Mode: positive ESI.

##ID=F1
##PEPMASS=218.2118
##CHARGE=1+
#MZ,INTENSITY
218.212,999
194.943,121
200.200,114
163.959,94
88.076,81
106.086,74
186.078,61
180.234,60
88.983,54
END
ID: Ion formula probably C12H28NO2+. The call may need more than this one scan. RT 114 s.

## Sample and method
Organism listed for the study: Rattus norvegicus
MS platform: Q Exactive
Method: wash method
Title: ONR Primary - Stool and Plasma
Accession: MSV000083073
